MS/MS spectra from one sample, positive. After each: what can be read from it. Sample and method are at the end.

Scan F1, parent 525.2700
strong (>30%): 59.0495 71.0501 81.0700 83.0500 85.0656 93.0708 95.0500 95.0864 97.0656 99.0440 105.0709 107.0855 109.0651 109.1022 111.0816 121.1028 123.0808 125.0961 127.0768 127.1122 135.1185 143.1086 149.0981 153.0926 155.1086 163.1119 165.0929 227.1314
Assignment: Low-mass fragments fit 111.0816 C7H11O+, 109.1022 C8H13+, 107.0855 C8H11+, 105.0709 C8H9+, 97.0656 C6H9O+, 95.0864 C7H11+, 95.0500 C6H7O+, 93.0708 C7H9+, 85.0656 C5H9O+, 83.0500 C5H7O+, 81.0700 C6H9+, 71.0501 C4H7O+, 59.0495 C3H7O+. No confident formula. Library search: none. Retention time: 4.1 min.

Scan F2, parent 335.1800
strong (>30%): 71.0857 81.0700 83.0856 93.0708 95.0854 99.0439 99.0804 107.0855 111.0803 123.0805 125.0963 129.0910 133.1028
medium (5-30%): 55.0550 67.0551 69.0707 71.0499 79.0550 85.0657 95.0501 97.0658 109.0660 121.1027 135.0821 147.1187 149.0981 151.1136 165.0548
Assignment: Low-mass fragments fit 109.0660 C7H9O+, 107.0855 C8H11+, 97.0658 C6H9O+, 95.0854 C7H11+, 95.0501 C6H7O+, 93.0708 C7H9+, 85.0657 C5H9O+, 83.0856 C6H11+, 81.0700 C6H9+, 79.0550 C6H7+, 71.0857 C5H11+, 71.0499 C4H7O+, 69.0707 C5H9+, 67.0551 C5H7+, 55.0550 C4H7+. No confident formula. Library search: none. Retention time: 4.0 min.

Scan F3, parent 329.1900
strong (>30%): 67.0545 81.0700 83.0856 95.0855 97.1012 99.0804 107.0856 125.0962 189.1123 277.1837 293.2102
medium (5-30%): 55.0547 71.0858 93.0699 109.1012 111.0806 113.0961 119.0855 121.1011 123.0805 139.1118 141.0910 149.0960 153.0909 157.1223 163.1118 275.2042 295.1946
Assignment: Tentative formulas, best first: C24H25O+ (score 0.54, explains 79%). Under C24H25O+: fragment formulas: 163.1118 C11H15O+, 149.0960 C10H13O+, 139.1118 C9H15O+, 119.0855 C9H11+, 113.0961 C7H13O+, 111.0806 C7H11O+, 109.1012 C8H13+, 107.0856 C8H11+, 99.0804 C6H11O+, 97.1012 C7H13+, 95.0855 C7H11+, 93.0699 C7H9+, 83.0856 C6H11+, 81.0700 C6H9+, 71.0858 C5H11+, 67.0545 C5H7+, 55.0547 C4H7+. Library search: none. Retention time: 4.1 min.

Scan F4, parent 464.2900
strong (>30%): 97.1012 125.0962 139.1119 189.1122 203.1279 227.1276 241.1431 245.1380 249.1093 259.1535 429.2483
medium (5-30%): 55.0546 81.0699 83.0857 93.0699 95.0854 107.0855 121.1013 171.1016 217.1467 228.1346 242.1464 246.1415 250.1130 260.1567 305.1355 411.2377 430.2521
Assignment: Low-mass fragments fit 107.0855 C8H11+, 97.1012 C7H13+, 95.0854 C7H11+, 93.0699 C7H9+, 83.0857 C6H11+, 81.0699 C6H9+, 55.0546 C4H7+. No confident formula. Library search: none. Retention time: 4.1 min.

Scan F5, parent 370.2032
strong (>30%): 95.0854 [C7H11+] 107.0854 [C8H11+] 132.0114 [C4H6NO2S+] 167.1065 [C10H15O2+] 310.1826 [C17H28NO2S+ (loss of C2H4O2)] 370.2042 [precursor]
medium (5-30%): 67.0544 [C5H7+] 69.0701 [C5H9+] 71.0856 [C5H11+] 79.0544 [C6H7+] 81.0699 [C6H9+] 93.0698 [C7H9+] 99.0803 [C6H11O+] 105.0700 [C8H9+] 109.1011 [C8H13+] 116.0705 [C5H10NO2+] 119.0856 [C9H11+] 121.1012 123.0804 125.0960 133.1012 [C10H13+] 149.0961 [C10H13O+] 167.0700 [C9H11O3+] 177.0550 [C10H9O3+] 189.1637 [C14H21+] 264.1775 [C16H26NS+] 311.1855 324.1983 [C18H30NO2S+ (loss of CH2O2)]
Assignment: Ion C19H32NO4S+, likely [M+H]+ of C19H31NO4S; structure open. A better scan would help confirm this. (p = 0.86). Retention time: 4.2 min.

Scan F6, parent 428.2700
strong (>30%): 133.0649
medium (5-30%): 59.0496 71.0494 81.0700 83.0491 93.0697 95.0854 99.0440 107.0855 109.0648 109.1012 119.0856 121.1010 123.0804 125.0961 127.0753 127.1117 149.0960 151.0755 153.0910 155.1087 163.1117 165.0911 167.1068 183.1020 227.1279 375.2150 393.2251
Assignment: Low-mass fragments fit 119.0856 C9H11+, 109.1012 C8H13+, 107.0855 C8H11+, 95.0854 C7H11+, 93.0697 C7H9+, 81.0700 C6H9+, 59.0496 C3H7O+. No confident formula. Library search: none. Retention time: 4.0 min.

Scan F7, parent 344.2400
strong (>30%): 67.0545 [C5H7+] 71.0858 [C5H11+] 79.0543 [C6H7+] 81.0699 [C6H9+] 83.0856 [C6H11+] 85.0649 [C5H9O+] 93.0698 [C7H9+] 95.0854 [C7H11+] 97.1011 [C7H13+] 99.0803 [C6H11O+] 107.0855 [C8H11+] 109.1011 [C8H13+] 119.0856 [C9H11+] 121.1012 123.0805 125.0962 189.1147 207.1378 273.1848 [C18H25O2+ (loss of H9NO3)] 291.1944 [C18H27O3+ (loss of 2 H2O + NH3)] 293.2102
medium (5-30%): 55.0547 [C4H7+] 95.0500 [C6H7O+] 133.1011 [C10H13+] 137.0963 [C9H13O+] 141.0909 [C8H13O2+] 147.1169 [C11H15+] 309.2104
Assignment: Ion formula probably C18H34NO5+. A better scan would help confirm this. (p = 0.87). Retention time: 4.1 min.

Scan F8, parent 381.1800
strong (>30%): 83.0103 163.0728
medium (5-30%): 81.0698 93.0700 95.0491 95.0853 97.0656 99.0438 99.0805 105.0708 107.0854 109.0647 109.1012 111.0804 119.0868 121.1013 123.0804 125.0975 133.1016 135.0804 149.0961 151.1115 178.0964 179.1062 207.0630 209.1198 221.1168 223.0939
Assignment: Low-mass fragments fit 133.1016 C10H13+, 109.1012 C8H13+, 107.0854 C8H11+, 105.0708 C8H9+, 97.0656 C6H9O+, 95.0853 C7H11+, 93.0700 C7H9+, 81.0698 C6H9+. No confident formula. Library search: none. Retention time: 4.2 min.

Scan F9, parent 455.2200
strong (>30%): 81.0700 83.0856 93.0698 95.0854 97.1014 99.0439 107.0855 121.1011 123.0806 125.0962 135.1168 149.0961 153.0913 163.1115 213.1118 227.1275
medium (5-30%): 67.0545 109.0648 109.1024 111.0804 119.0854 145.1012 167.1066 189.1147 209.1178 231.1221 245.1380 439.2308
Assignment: Low-mass fragments fit 145.1012 C11H13+, 135.1168 C10H15+, 119.0854 C9H11+, 109.1024 C8H13+, 107.0855 C8H11+, 97.1014 C7H13+, 95.0854 C7H11+, 93.0698 C7H9+, 83.0856 C6H11+, 81.0700 C6H9+, 67.0545 C5H7+. Tentative formulas, best first: C30H31O4+ (score 0.44, explains 91%). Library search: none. Retention time: 4.0 min.

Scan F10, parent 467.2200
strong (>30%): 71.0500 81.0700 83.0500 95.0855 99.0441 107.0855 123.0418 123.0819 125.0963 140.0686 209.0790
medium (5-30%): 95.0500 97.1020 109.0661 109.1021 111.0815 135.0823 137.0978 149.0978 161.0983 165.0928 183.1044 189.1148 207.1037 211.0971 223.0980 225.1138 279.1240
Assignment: Low-mass fragments fit 111.0815 C7H11O+, 109.1021 C8H13+, 107.0855 C8H11+, 97.1020 C7H13+, 95.0855 C7H11+, 95.0500 C6H7O+, 83.0500 C5H7O+, 81.0700 C6H9+, 71.0500 C4H7O+. No confident formula. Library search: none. Retention time: 4.0 min.

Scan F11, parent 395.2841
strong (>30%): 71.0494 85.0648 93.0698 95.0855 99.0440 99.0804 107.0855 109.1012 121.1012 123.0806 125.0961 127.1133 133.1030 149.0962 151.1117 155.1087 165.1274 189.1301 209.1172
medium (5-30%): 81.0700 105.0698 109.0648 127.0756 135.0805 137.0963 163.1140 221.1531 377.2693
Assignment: Low-mass fragments fit 109.1012 C8H13+, 107.0855 C8H11+, 105.0698 C8H9+, 95.0855 C7H11+, 93.0698 C7H9+, 81.0700 C6H9+. No confident formula. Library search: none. Retention time: 4.1 min.

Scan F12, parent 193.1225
strong (>30%): 67.0546 [C5H7+] 81.0336 [C5H5O+] 81.0699 [C6H9+] 93.0697 [C7H9+] 95.0854 [C7H11+ (loss of C5H6O2)] 105.0699 [C8H9+ (loss of C4H8O2)] 107.0854 [C8H11+ (loss of C4H6O2)] 107.9598 109.9586 123.0441 [C7H7O2+ (loss of C5H10)] 133.0648 [C9H9O+ (loss of C3H8O)] 133.1029 135.0441 [C8H7O2+ (loss of C4H10)] 135.1169 [C10H15+ (loss of C2H2O2)] 149.1343 161.0596
medium (5-30%): 58.0655 79.0542 [C6H7+] 91.0542 [C7H7+] 95.0490 [C6H7O+ (loss of C6H10O)] 107.0491 [C7H7O+ (loss of C5H10O)] 109.1012 [C8H13+ (loss of C4H4O2)] 119.0858 [C9H11+ (loss of C3H6O2)] 131.0856 [C10H11+ (loss of C2H6O2)] 135.0823 159.1189 169.9625 193.1224 [precursor]
Assignment: Ion formula C12H17O2+; adduct and structure open. (p = 1.00). Retention time: 4.1 min.

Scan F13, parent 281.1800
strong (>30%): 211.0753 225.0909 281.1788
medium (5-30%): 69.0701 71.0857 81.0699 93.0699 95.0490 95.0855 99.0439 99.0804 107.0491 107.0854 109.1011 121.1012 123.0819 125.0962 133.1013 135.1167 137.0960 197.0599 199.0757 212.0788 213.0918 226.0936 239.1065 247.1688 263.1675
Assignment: Low-mass fragments fit 135.1167 C10H15+, 133.1013 C10H13+, 109.1011 C8H13+, 107.0854 C8H11+, 95.0855 C7H11+, 93.0699 C7H9+, 81.0699 C6H9+, 71.0857 C5H11+, 69.0701 C5H9+. No confident formula. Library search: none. Retention time: 4.1 min.

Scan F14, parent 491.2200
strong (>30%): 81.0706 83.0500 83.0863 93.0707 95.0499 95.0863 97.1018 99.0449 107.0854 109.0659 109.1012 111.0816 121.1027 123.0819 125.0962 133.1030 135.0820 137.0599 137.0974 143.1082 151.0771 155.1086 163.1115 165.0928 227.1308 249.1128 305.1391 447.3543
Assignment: Low-mass fragments fit 111.0816 C7H11O+, 109.1012 C8H13+, 109.0659 C7H9O+, 107.0854 C8H11+, 99.0449 C5H7O2+, 97.1018 C7H13+, 95.0863 C7H11+, 95.0499 C6H7O+, 93.0707 C7H9+, 83.0863 C6H11+, 83.0500 C5H7O+, 81.0706 C6H9+. No confident formula. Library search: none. Retention time: 4.2 min.

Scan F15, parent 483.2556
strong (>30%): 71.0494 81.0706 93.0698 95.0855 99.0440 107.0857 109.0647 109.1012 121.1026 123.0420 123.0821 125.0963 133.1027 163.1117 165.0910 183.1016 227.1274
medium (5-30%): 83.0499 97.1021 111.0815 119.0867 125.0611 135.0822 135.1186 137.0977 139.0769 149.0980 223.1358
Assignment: Low-mass fragments fit 119.0867 C9H11+, 111.0815 C7H11O+, 109.1012 C8H13+, 107.0857 C8H11+, 97.1021 C7H13+, 95.0855 C7H11+, 93.0698 C7H9+, 83.0499 C5H7O+, 81.0706 C6H9+. No confident formula. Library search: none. Retention time: 4.1 min.

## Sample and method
Species: Homo sapiens
MS platform: Q Exactive
Preparation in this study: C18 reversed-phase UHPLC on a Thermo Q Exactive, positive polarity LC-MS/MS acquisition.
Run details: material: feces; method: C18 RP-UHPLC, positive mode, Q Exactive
Study: ONR HumanStudy
